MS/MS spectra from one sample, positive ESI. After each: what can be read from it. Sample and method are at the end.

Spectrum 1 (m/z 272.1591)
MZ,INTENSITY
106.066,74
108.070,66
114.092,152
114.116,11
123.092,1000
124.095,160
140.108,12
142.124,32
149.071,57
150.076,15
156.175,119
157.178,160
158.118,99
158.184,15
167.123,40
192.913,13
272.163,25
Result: Best ion formula, uncertain: C15H19N4O+. What was isolated is the M+1 isotope of that ion. RT = 0.7 min

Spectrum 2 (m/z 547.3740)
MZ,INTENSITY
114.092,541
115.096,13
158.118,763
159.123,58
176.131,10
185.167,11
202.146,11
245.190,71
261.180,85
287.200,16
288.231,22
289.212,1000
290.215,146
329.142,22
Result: Candidate ion formulas, none certain: C31H51N2O6+ 0.24. RT = 0.4 min

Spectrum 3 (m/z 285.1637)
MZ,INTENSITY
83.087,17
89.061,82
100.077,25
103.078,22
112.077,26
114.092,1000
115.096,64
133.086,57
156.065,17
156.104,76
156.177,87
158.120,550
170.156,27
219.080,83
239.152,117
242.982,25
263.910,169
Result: Candidate ion formulas, none certain: C14H25N2O2S+ 0.14. Low-mass fragments fit 158.120 C8H16NO2+, 156.177 C10H22N+, 89.061 C4H9O2+. RT = 0.9 min

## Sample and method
Source: Homo sapiens
Instrument: Q Exactive
Preparation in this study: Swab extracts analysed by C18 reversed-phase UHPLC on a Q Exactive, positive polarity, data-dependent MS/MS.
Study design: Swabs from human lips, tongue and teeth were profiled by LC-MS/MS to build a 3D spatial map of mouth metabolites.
Method: C18 RP-UHPLC, Q Exactive, positive mode
Material: mouth swab
Data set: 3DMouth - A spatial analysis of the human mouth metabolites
Tags: Human, Swab, Mouth, Teeth
